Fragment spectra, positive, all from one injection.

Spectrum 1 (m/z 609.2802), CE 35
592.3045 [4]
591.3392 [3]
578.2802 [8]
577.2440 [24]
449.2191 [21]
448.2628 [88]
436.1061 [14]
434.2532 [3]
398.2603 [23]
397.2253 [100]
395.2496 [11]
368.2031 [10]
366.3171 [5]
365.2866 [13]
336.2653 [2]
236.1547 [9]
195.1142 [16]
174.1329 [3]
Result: Best ion formula, uncertain: C33H41N2O9+. This scan alone may not settle the call. RT 11.7 min.
Assigned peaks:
- 448.2628 C32H34NO+
- 436.1061 C23H18NO8+
- 395.2496 C28H31N2+
- 365.2866 C26H37O+
- 195.1142 C10H15N2O2+
Ranked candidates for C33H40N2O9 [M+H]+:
- 30% Reserpine, COC(=O)C1C2CC3c4[nH]c5cc(OC)ccc5c4CCN3CC2CC(OC(=O)c2cc(OC)c(OC)c(OC)c2)C1OC
- 11% Methoserpidine, COC(=O)C1C2CC3c4[nH]c5ccc(OC)cc5c4CCN3CC2CC(OC(=O)c2cc(OC)c(OC)c(OC)c2)C1OC
- 59% not listed

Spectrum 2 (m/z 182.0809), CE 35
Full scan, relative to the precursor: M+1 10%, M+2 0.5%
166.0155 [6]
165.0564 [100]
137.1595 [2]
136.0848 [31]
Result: Best ion formula, uncertain: C9H12NO3+. This scan alone may not settle the call. RT 12.2 min.

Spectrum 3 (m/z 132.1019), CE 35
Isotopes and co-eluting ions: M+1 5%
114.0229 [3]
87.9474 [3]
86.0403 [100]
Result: Best ion formula, uncertain: C6H14NO2+. Some main peaks are unassigned, so the spectrum may be mixed. RT 11.7 min.

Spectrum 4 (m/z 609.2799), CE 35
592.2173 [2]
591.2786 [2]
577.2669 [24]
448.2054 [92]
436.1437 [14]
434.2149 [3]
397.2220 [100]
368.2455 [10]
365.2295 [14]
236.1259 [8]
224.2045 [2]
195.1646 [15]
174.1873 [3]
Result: Best ion formula, uncertain: C33H41N2O9+. This scan alone may not settle the call. RT 12.0 min.
Ranked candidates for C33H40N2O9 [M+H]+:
- 30% Reserpine, COC(=O)C1C2CC3c4[nH]c5cc(OC)ccc5c4CCN3CC2CC(OC(=O)c2cc(OC)c(OC)c(OC)c2)C1OC
- 6% Methoserpidine, COC(=O)C1C2CC3c4[nH]c5ccc(OC)cc5c4CCN3CC2CC(OC(=O)c2cc(OC)c(OC)c(OC)c2)C1OC
- 64% not listed

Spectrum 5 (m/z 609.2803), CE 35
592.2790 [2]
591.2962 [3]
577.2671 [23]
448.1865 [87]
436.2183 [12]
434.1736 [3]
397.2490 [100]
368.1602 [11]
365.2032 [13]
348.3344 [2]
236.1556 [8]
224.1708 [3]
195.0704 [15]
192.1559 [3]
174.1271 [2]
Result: Likely Reserpine, COC(=O)C1C2CC3c4[nH]c5cc(OC)ccc5c4CCN3CC2CC(OC(=O)c2cc(OC)c(OC)c(OC)c2)C1OC (C33H40N2O9, [M+H]+). This scan alone may not settle the call. RT 11.9 min.
Assigned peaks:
- 365.2032 C26H25N2+
Ranked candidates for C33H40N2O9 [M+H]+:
- 82% Reserpine, COC(=O)C1C2CC3c4[nH]c5cc(OC)ccc5c4CCN3CC2CC(OC(=O)c2cc(OC)c(OC)c(OC)c2)C1OC
- 18% not listed

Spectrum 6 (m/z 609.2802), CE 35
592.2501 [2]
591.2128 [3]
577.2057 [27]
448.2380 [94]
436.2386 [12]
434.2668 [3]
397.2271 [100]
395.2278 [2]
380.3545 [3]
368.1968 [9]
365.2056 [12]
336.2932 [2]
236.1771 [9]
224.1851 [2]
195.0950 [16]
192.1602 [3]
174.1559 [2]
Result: [M+H]+ of C33H40N2O9; probably Reserpine, COC(=O)C1C2CC3c4[nH]c5cc(OC)ccc5c4CCN3CC2CC(OC(=O)c2cc(OC)c(OC)c(OC)c2)C1OC or a near isomer. This scan alone may not settle the call. RT 12.1 min.
Assigned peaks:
- 397.2271 C27H29N2O+
- 365.2056 C19H29N2O5+
Ranked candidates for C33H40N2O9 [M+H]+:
- 32% Reserpine, COC(=O)C1C2CC3c4[nH]c5cc(OC)ccc5c4CCN3CC2CC(OC(=O)c2cc(OC)c(OC)c(OC)c2)C1OC
- 16% Methoserpidine, COC(=O)C1C2CC3c4[nH]c5ccc(OC)cc5c4CCN3CC2CC(OC(=O)c2cc(OC)c(OC)c(OC)c2)C1OC
- 52% not listed

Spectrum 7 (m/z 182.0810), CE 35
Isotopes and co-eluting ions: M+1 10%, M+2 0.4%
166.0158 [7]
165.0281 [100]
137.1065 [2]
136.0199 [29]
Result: The ion is C9H12NO3+. This scan alone may not settle the call. Some main peaks are unassigned, so the spectrum may be mixed. RT 12.1 min.

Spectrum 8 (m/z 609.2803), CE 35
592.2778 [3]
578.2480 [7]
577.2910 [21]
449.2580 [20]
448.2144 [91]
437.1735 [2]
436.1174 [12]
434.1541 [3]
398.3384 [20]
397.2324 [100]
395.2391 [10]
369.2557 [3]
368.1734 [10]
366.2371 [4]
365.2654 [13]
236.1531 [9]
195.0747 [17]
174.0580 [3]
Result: Tentatively Reserpine, COC(=O)C1C2CC3c4[nH]c5cc(OC)ccc5c4CCN3CC2CC(OC(=O)c2cc(OC)c(OC)c(OC)c2)C1OC (C33H40N2O9, [M+H]+). This scan alone may not settle the call. RT 11.8 min.
Assigned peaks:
- 449.2580 C31H33N2O+
- 397.2324 C20H33N2O6+
- 195.0747 C9H11N2O3+
Ranked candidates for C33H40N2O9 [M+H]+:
- 52% Reserpine, COC(=O)C1C2CC3c4[nH]c5cc(OC)ccc5c4CCN3CC2CC(OC(=O)c2cc(OC)c(OC)c(OC)c2)C1OC
- 13% Methoserpidine, COC(=O)C1C2CC3c4[nH]c5ccc(OC)cc5c4CCN3CC2CC(OC(=O)c2cc(OC)c(OC)c(OC)c2)C1OC
- 3% COC(=O)C1C2CC3c4[nH]c5cc(CO)ccc5c4CCN3CC2CC(OC(=O)c2cc(OC)c(OC)c(OC)c2)C1OC
- 32% not listed

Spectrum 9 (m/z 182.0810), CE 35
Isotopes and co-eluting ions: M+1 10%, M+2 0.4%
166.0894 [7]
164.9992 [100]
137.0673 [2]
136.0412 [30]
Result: The ion is C9H12NO3+. This scan alone may not settle the call. Some main peaks are unassigned, so the spectrum may be mixed. RT 12.1 min.

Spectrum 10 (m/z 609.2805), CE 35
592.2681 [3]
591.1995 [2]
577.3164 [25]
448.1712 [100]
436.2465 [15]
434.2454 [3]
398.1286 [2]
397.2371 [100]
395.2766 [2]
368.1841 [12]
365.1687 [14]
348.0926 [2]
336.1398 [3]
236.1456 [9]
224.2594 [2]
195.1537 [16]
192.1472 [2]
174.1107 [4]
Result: Likely Reserpine, COC(=O)C1C2CC3c4[nH]c5cc(OC)ccc5c4CCN3CC2CC(OC(=O)c2cc(OC)c(OC)c(OC)c2)C1OC (C33H40N2O9, [M+H]+). This scan alone may not settle the call. RT 11.9 min.
Assigned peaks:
- 436.2465 C27H34NO4+
- 368.1841 C22H26NO4+
- 365.1687 C18H25N2O6+
- 236.1456 C17H18N+
Ranked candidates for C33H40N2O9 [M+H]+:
- 82% Reserpine, COC(=O)C1C2CC3c4[nH]c5cc(OC)ccc5c4CCN3CC2CC(OC(=O)c2cc(OC)c(OC)c(OC)c2)C1OC
- 18% not listed

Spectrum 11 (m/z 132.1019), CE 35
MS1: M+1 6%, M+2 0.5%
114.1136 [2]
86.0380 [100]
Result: Best ion formula, uncertain: C6H14NO2+. Some main peaks are unassigned, so the spectrum may be mixed. RT 11.8 min.

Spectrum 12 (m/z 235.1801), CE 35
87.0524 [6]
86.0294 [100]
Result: Best ion formula, uncertain: C14H23N2O+. Some main peaks are unassigned, so the spectrum may be mixed. RT 11.7 min.

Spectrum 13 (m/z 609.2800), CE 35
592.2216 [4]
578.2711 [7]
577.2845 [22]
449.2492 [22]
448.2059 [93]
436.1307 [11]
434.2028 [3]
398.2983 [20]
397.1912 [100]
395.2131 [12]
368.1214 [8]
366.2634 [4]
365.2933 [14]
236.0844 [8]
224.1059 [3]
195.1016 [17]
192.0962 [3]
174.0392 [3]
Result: Tentatively Reserpine, COC(=O)C1C2CC3c4[nH]c5cc(OC)ccc5c4CCN3CC2CC(OC(=O)c2cc(OC)c(OC)c(OC)c2)C1OC (C33H40N2O9, [M+H]+). This scan alone may not settle the call. RT 11.8 min.
Assigned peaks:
- 395.2131 C27H27N2O+
- 365.2933 C25H37N2+
- 195.1016 C11H15O3+
Ranked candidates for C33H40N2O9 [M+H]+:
- 52% Reserpine, COC(=O)C1C2CC3c4[nH]c5cc(OC)ccc5c4CCN3CC2CC(OC(=O)c2cc(OC)c(OC)c(OC)c2)C1OC
- 13% Methoserpidine, COC(=O)C1C2CC3c4[nH]c5ccc(OC)cc5c4CCN3CC2CC(OC(=O)c2cc(OC)c(OC)c(OC)c2)C1OC
- 3% COC(=O)C1C2CC3c4[nH]c5cc(CO)ccc5c4CCN3CC2CC(OC(=O)c2cc(OC)c(OC)c(OC)c2)C1OC
- 32% not listed

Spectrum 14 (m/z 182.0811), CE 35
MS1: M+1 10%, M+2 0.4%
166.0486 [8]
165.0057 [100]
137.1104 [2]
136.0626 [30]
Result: Best ion formula, uncertain: C9H12NO3+. This scan alone may not settle the call. Some main peaks are unassigned, so the spectrum may be mixed. RT 12.1 min.

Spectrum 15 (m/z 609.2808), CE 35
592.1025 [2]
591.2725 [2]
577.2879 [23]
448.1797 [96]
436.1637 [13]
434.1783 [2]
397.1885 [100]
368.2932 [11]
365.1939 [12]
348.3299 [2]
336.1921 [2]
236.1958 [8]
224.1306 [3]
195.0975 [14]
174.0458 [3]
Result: Tentatively Reserpine, COC(=O)C1C2CC3c4[nH]c5cc(OC)ccc5c4CCN3CC2CC(OC(=O)c2cc(OC)c(OC)c(OC)c2)C1OC (C33H40N2O9, [M+H]+). This scan alone may not settle the call. RT 12.0 min.
Assigned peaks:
- 448.1797 C26H26NO6+
- 195.0975 C6H15N2O5+
Ranked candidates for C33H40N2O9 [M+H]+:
- 66% Reserpine, COC(=O)C1C2CC3c4[nH]c5cc(OC)ccc5c4CCN3CC2CC(OC(=O)c2cc(OC)c(OC)c(OC)c2)C1OC
- 16% Methoserpidine, COC(=O)C1C2CC3c4[nH]c5ccc(OC)cc5c4CCN3CC2CC(OC(=O)c2cc(OC)c(OC)c(OC)c2)C1OC
- 5% COC(=O)C1C(OC)C(OC(=O)c2cc(OC)c(OC)c(OC)c2)CC2CCN3CCc4c([nH]c5cc(OC)ccc45)C3C21
- 13% not listed

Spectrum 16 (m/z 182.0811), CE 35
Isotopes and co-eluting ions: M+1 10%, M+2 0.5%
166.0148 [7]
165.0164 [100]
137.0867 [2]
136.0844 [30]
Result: Best ion formula, uncertain: C9H12NO3+. This scan alone may not settle the call. Some main peaks are unassigned, so the spectrum may be mixed. RT 12.0 min.

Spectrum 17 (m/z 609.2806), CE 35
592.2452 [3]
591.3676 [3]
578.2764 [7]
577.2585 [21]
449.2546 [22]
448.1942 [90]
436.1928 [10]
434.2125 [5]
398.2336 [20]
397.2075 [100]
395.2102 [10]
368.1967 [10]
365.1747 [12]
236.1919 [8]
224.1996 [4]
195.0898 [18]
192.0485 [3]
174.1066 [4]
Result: Tentatively Reserpine, COC(=O)C1C2CC3c4[nH]c5cc(OC)ccc5c4CCN3CC2CC(OC(=O)c2cc(OC)c(OC)c(OC)c2)C1OC (C33H40N2O9, [M+H]+). RT 11.8 min.
Assigned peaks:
- 577.2585 C32H37N2O8+ loss of CH4O
- 436.1928 C22H30NO8+
- 434.2125 C30H28NO2+
- 398.2336 C24H32NO4+
- 365.1747 C23H25O4+
Ranked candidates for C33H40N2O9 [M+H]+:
- 56% Reserpine, COC(=O)C1C2CC3c4[nH]c5cc(OC)ccc5c4CCN3CC2CC(OC(=O)c2cc(OC)c(OC)c(OC)c2)C1OC
- 16% Methoserpidine, COC(=O)C1C2CC3c4[nH]c5ccc(OC)cc5c4CCN3CC2CC(OC(=O)c2cc(OC)c(OC)c(OC)c2)C1OC
- 4% COC(=O)C1C2CC3c4[nH]c5cc(CO)ccc5c4CCN3CC2CC(OC(=O)c2cc(OC)c(OC)c(OC)c2)C1OC
- 24% not listed

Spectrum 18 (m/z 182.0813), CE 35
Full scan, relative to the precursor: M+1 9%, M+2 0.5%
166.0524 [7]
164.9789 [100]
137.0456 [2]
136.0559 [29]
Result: Best ion formula, uncertain: C9H12NO3+. This scan alone may not settle the call. Some main peaks are unassigned, so the spectrum may be mixed. RT 12.2 min.

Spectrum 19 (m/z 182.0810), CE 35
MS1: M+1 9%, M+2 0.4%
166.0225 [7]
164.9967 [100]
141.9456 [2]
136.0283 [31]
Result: The ion is C9H12NO3+. This scan alone may not settle the call. Some main peaks are unassigned, so the spectrum may be mixed. RT 12.0 min.

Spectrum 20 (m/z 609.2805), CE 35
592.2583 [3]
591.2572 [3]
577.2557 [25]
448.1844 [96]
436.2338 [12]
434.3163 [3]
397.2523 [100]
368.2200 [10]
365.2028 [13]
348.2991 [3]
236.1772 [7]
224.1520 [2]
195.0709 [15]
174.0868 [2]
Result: Best ion formula, uncertain: C33H41N2O9+. RT 12.1 min.
Assigned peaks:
- 577.2557 C32H37N2O8+ loss of CH4O
- 436.2338 C23H34NO7+
- 368.2200 C23H30NO3+
- 365.2028 C26H25N2+
Ranked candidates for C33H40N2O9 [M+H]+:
- 29% Methoserpidine, COC(=O)C1C2CC3c4[nH]c5ccc(OC)cc5c4CCN3CC2CC(OC(=O)c2cc(OC)c(OC)c(OC)c2)C1OC
- 7% Reserpine, COC(=O)C1C2CC3c4[nH]c5cc(OC)ccc5c4CCN3CC2CC(OC(=O)c2cc(OC)c(OC)c(OC)c2)C1OC
- 64% not listed

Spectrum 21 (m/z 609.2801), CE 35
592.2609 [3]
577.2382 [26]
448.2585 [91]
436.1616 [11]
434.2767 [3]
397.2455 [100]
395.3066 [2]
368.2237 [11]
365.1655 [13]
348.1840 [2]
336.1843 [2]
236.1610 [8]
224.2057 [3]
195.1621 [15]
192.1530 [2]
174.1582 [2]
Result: Tentatively Reserpine, COC(=O)C1C2CC3c4[nH]c5cc(OC)ccc5c4CCN3CC2CC(OC(=O)c2cc(OC)c(OC)c(OC)c2)C1OC (C33H40N2O9, [M+H]+). This scan alone may not settle the call. RT 11.8 min.
Assigned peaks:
- 436.1616 C21H26NO9+
- 368.2237 C23H30NO3+
Ranked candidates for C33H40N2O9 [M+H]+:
- 55% Reserpine, COC(=O)C1C2CC3c4[nH]c5cc(OC)ccc5c4CCN3CC2CC(OC(=O)c2cc(OC)c(OC)c(OC)c2)C1OC
- 6% Methoserpidine, COC(=O)C1C2CC3c4[nH]c5ccc(OC)cc5c4CCN3CC2CC(OC(=O)c2cc(OC)c(OC)c(OC)c2)C1OC
- 39% not listed

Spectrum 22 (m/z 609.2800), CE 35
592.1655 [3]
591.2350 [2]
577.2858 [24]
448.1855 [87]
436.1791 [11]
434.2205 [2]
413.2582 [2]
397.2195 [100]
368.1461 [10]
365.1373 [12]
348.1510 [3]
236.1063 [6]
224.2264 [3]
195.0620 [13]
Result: The ion is C33H41N2O9+. Class: Yohimbine alkaloids. RT 11.9 min.
Assigned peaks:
- 436.1791 C25H26NO6+
- 236.1063 C16H14NO+
- 195.0620 C5H11N2O6+

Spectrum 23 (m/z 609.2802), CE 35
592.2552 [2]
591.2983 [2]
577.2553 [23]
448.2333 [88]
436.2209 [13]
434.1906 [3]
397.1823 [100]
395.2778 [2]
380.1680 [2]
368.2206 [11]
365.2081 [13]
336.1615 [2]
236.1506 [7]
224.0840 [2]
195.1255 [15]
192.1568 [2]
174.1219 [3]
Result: Tentatively Reserpine, COC(=O)C1C2CC3c4[nH]c5cc(OC)ccc5c4CCN3CC2CC(OC(=O)c2cc(OC)c(OC)c(OC)c2)C1OC (C33H40N2O9, [M+H]+). This scan alone may not settle the call. RT 12.0 min.
Assigned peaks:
- 577.2553 C32H37N2O8+ loss of CH4O
- 448.2333 C24H34NO7+
- 368.2206 C23H30NO3+
- 236.1506 C10H22NO5+
Ranked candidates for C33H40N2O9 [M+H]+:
- 63% Reserpine, COC(=O)C1C2CC3c4[nH]c5cc(OC)ccc5c4CCN3CC2CC(OC(=O)c2cc(OC)c(OC)c(OC)c2)C1OC
- 14% Methoserpidine, COC(=O)C1C2CC3c4[nH]c5ccc(OC)cc5c4CCN3CC2CC(OC(=O)c2cc(OC)c(OC)c(OC)c2)C1OC
- 5% COC(=O)C1C(OC)C(OC(=O)c2cc(OC)c(OC)c(OC)c2)CC2CCN3CCc4c([nH]c5cc(OC)ccc45)C3C21
- 18% not listed

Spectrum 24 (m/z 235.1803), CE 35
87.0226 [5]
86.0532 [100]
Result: Best ion formula, uncertain: C14H23N2O+. Some main peaks are unassigned, so the spectrum may be mixed. RT 12.1 min.

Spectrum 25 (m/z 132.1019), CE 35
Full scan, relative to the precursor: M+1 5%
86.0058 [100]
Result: Best ion formula, uncertain: C6H14NO2+. Some main peaks are unassigned, so the spectrum may be mixed. RT 11.8 min.

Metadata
Source given for the study: Cucurbita maxima
MS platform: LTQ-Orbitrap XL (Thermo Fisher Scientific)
Sample metadata: tissue: fruit; treatment: boiled; organism: Cucurbita maxima; isolate: KDRI2022_SE67_CM0001
Project: LC-MS analysis of boiled squash
Accession: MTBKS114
